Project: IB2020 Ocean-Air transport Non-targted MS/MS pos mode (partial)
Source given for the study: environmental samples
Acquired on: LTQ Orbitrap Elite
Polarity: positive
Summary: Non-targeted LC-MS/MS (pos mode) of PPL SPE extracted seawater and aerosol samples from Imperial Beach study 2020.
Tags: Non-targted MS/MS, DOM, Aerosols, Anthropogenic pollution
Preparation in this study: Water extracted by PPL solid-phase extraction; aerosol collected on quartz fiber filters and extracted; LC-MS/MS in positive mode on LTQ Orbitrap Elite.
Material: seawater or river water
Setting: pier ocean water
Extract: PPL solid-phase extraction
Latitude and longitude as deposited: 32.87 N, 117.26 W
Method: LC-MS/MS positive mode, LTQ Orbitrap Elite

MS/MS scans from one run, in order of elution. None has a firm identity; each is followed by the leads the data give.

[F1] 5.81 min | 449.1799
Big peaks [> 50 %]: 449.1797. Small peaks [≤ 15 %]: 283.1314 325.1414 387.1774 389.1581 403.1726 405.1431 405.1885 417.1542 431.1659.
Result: Tentative composition C23H29O9+. Confidence 0.81.
Annotated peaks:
  283.1314: C18H19O3+
  325.1414: C20H21O4+
  389.1581: C21H25O7+ (C2H4O2 lost)
  403.1726: C22H27O7+ (CH2O2 lost)
  405.1885: C22H29O7+ (CO2 lost)
  449.1797: C23H29O9+ (precursor)

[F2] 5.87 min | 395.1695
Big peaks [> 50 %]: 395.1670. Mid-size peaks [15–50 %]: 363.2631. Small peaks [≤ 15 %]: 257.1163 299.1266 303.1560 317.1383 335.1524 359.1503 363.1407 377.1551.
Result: Likely formula C20H26O8 ([M+H]+, ion C20H27O8+). Confidence 0.94.
Annotated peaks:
  257.1163: C16H17O3+
  299.1266: C18H19O4+ (C2H8O4 lost)
  395.1670: C20H27O8+ (precursor)

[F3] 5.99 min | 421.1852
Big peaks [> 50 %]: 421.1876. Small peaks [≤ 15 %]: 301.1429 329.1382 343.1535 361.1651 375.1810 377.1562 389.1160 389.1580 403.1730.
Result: Losses from the precursor: H2O to 403.1730, CH4O to 389.1580. No confident formula. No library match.

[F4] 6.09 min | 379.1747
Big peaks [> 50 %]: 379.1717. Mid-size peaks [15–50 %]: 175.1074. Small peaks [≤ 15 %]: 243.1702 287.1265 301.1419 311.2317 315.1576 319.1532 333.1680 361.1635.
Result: Likely formula C20H26O7 ([M+H]+, ion C20H27O7+). Confidence 0.90.
Annotated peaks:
  287.1265: C17H19O4+ (C3H8O3 lost)
  301.1419: C18H21O4+ (C2H6O3 lost)
  315.1576: C19H23O4+ (CH2O2 + H2O lost)
  319.1532: C18H23O5+ (C2H4O2 lost)
  333.1680: C19H25O5+ (CH2O2 lost)
  361.1635: C20H25O6+ (H2O lost)
  379.1717: C20H27O7+ (precursor)

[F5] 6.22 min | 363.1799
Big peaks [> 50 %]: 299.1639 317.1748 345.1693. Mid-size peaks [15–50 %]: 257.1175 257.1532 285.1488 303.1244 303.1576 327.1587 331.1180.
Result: Losses from the precursor: H2O to 345.1693, 2 H2O to 327.1587, C2H4O2 to 303.1576, CH2O2 + H2O to 299.1639. No confident formula. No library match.

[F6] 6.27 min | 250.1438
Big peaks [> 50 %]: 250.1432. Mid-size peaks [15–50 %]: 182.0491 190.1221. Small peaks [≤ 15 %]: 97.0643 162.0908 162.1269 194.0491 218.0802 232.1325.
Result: The ion is C14H20NO3+.

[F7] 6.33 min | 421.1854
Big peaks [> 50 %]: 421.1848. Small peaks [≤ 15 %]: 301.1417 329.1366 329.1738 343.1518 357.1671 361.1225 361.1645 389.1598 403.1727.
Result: Likely formula C22H28O8 ([M+H]+, ion C22H29O8+). Confidence 0.72.
Annotated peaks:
  301.1417: C18H21O4+
  329.1366: C19H21O5+ (C3H8O3 lost)
  329.1738: C20H25O4+ (C2H4O4 lost)
  343.1518: C20H23O5+ (C2H6O3 lost)
  403.1727: C22H27O7+ (H2O lost)
  421.1848: C22H29O8+ (precursor)

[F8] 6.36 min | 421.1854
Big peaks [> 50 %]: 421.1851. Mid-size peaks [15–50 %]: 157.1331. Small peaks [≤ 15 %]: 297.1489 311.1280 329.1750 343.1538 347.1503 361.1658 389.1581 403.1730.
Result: Likely formula C22H28O8 ([M+H]+, ion C22H29O8+).

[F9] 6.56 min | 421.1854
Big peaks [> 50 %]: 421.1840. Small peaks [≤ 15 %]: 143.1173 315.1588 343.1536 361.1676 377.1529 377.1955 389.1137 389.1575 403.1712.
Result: The ion is C22H29O8+. This scan alone may not settle the call.

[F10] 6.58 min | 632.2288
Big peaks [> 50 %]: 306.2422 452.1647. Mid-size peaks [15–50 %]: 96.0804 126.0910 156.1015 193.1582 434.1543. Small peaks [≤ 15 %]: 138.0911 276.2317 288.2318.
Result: Losses from the precursor: C6H12O6 to 452.1647. Small ions: 156.1015 C8H14NO2+, 138.0911 C8H12NO+, 126.0910 C7H12NO+, 96.0804 C6H10N+. No confident formula. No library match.

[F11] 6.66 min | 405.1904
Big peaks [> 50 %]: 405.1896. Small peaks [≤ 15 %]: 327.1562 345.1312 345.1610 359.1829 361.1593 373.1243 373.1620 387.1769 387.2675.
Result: The ion is C22H29O7+. This scan alone may not settle the call.

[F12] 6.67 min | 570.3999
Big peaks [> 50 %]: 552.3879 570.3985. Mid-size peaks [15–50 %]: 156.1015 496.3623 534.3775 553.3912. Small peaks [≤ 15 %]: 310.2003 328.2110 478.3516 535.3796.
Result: Likely formula C31H55NO8 ([M+H]+, ion C31H56NO8+). Confidence 0.74.
Annotated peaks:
  156.1015: C8H14NO2+
  310.2003: C17H28NO4+
  328.2110: C17H30NO5+
  478.3516: C28H48NO5+ (C3H8O3 lost)
  496.3623: C28H50NO6+ (C3H6O2 lost)
  534.3775: C31H52NO6+ (2 H2O lost)
  552.3879: C31H54NO7+ (H2O lost)
  570.3985: C31H56NO8+ (precursor)

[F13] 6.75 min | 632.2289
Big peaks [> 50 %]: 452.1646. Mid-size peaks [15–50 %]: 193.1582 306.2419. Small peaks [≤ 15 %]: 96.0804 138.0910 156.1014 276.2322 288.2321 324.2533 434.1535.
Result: Losses from the precursor: C6H12O6 to 452.1646. Small ions: 156.1014 C8H14NO2+, 138.0910 C8H12NO+, 96.0804 C6H10N+. No confident formula. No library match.

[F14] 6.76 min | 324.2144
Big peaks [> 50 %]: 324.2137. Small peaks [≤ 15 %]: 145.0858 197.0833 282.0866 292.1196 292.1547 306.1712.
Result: The ion is C16H31NNaO4+. Another ion of the same compound would help confirm this.

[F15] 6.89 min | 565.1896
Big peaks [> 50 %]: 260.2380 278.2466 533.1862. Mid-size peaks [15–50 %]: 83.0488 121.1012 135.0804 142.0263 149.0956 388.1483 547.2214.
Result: Small ions: 149.0956 C10H13O+, 83.0488 C5H7O+. No confident formula. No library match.

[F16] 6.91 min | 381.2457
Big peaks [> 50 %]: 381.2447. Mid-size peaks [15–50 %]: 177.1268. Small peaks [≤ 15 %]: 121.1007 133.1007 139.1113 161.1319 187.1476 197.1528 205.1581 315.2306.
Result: Ranked ion formulas (unconfirmed): C22H37O3S+ (100% of fragment height). Under C22H37O3S+: main product ions: 315.2306 C21H31O2+, 205.1581 C14H21O+, 197.1528 C12H21O2+, 187.1476 C14H19+, 177.1268 C12H17O+, 161.1319 C12H17+, 139.1113 C9H15O+, 133.1007 C10H13+, 121.1007 C9H13+. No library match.

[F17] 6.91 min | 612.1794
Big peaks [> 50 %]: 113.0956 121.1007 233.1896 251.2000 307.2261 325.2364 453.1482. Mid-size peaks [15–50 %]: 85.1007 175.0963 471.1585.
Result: Losses from the precursor: C2H8NO4P to 471.1585. Small ions: 121.1007 C9H13+, 113.0956 C7H13O+, 85.1007 C6H13+. No confident formula. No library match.

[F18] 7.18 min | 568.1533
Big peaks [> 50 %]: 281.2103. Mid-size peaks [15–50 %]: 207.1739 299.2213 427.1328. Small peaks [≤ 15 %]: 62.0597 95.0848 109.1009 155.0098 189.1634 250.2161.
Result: Losses from the precursor: C2H8NO4P to 427.1328. Small ions: 109.1009 C8H13+, 62.0597 C2H8NO+. No confident formula. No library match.

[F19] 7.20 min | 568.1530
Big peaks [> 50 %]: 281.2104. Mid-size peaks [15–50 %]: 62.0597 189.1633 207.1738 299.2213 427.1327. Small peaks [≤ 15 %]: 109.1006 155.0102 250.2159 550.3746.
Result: Losses from the precursor: C2H8NO4P to 427.1327. Small ions: 109.1006 C8H13+, 62.0597 C2H8NO+. Ranked ion formulas (unconfirmed): C20H31N3O14P+ (84% of fragment height). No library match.

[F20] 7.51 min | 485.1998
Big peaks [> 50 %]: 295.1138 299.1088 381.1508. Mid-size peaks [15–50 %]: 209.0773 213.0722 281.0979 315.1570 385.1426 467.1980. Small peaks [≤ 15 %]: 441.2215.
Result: Likely formula C21H34O11 ([M+Na]+, ion C21H34NaO11+). This scan alone may not settle the call. Confidence 0.91.
Annotated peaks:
  209.0773: C9H14NaO4+
  213.0722: C8H14NaO5+
  281.0979: C12H18NaO6+
  295.1138: C13H20NaO6+
  299.1088: C12H20NaO7+
  315.1570: C19H23O4+
  381.1508: C17H26NaO8+
Candidates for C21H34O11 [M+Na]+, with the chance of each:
  COC(=O)CC(C)OC(=O)CC(C)OC(=O)CC(C)OC(=O)CC(C)OC(=O)CC(C)O (in silico): 0.21
  none of these: 0.79

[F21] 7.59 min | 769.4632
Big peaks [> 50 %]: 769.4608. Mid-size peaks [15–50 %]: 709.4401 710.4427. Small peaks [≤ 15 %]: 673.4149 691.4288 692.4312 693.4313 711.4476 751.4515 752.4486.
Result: Losses from the precursor: H2O to 751.4515, C2H4O2 to 709.4401. No confident formula. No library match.

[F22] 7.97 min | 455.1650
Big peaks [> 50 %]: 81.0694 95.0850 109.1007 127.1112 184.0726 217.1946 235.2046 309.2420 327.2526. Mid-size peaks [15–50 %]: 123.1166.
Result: Small ions: 127.1112 C8H15O+, 123.1166 C9H15+, 109.1007 C8H13+, 95.0850 C7H11+, 81.0694 C6H9+. Ranked ion formulas (unconfirmed): C16H33NaO11P+ (88% of fragment height); C20H27N2O10+ (88% of fragment height). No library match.

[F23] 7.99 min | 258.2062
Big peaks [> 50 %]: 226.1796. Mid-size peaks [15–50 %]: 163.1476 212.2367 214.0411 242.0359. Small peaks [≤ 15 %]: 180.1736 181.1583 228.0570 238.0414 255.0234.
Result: Likely formula C14H27NO3 ([M+H]+, ion C14H28NO3+). This scan alone may not settle the call. Confidence 0.73.
Annotated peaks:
  163.1476: C12H19+ (C2H9NO3 lost)
  180.1736: C12H22N+ (C2H6O3 lost)
  181.1583: C12H21O+ (C2H7NO2 lost)
  226.1796: C13H24NO2+ (CH4O lost)

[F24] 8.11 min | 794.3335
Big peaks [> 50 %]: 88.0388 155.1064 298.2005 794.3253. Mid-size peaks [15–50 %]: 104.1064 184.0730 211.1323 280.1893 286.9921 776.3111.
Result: Small ions: 155.1064 C9H15O2+, 104.1064 C5H14NO+, 88.0388 C3H6NO2+. Possible markers: 104.1064 (choline). No confident formula. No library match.

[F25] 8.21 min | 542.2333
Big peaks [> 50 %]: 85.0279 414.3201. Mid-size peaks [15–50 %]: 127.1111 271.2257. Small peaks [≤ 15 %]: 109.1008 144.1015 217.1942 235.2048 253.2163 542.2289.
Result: Small ions: 144.1015 C7H14NO2+, 127.1111 C8H15O+, 109.1008 C8H13+, 85.0279 C4H5O2+. No confident formula. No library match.

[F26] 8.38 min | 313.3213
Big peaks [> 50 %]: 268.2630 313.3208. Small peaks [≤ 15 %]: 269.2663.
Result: [M+H]+ of C19H40N2O; probably N-[3-(dimethylamino)propyl]tetradecanamide, CCCCCCCCCCCCCC(=O)NCCCN(C)C or a near isomer. Likely class: Fatty Acyls. Confidence 0.81.
Annotated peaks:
  268.2630: C17H34NO+ (C2H7N lost)
  313.3208: C19H41N2O+ (precursor)
Candidates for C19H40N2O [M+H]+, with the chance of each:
  N-[3-(dimethylamino)propyl]tetradecanamide, CCCCCCCCCCCCCC(=O)NCCCN(C)C: 0.81
  none of these: 0.19

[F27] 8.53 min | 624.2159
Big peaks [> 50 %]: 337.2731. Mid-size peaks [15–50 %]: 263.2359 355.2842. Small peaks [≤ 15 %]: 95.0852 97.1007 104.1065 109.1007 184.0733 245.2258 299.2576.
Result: Small ions: 109.1007 C8H13+, 97.1007 C7H13+, 95.0852 C7H11+. No confident formula. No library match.

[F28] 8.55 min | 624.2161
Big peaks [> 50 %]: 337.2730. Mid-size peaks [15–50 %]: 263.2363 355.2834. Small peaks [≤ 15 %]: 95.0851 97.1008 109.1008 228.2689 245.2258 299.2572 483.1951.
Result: Losses from the precursor: C2H8NO4P to 483.1951. Small ions: 109.1008 C8H13+, 97.1008 C7H13+, 95.0851 C7H11+. No confident formula. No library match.

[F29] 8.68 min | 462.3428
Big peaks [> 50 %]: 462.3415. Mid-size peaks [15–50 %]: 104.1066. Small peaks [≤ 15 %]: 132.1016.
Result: [M+H]+ of C24H47NO7; a weak lead is LDGCC 14:0, CCCCCCCCCCCCCC(=O)OCC(O)COC(OCC[N+](C)(C)C)C(=O)[O-] or something close to it. Confidence 0.63.
Annotated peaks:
  104.1066: C5H14NO+
  132.1016: C6H14NO2+
  462.3415: C24H48NO7+ (precursor)
Candidates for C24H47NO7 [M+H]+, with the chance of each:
  LDGCC 14:0, CCCCCCCCCCCCCC(=O)OCC(O)COC(OCC[N+](C)(C)C)C(=O)[O-]: 0.63
  none of these: 0.37

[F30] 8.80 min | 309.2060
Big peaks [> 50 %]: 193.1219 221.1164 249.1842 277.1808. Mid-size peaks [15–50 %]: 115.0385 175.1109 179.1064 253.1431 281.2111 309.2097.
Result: Likely formula C18H28O4 ([M+H]+, ion C18H29O4+). Confidence 0.73.
Annotated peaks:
  115.0385: C5H7O3+
  175.1109: C12H15O+
  179.1064: C11H15O2+
  193.1219: C12H17O2+
  221.1164: C13H17O3+ (C5H12O lost)
  249.1842: C16H25O2+ (C2H4O2 lost)
  253.1431: C14H21O4+ (C4H8 lost)
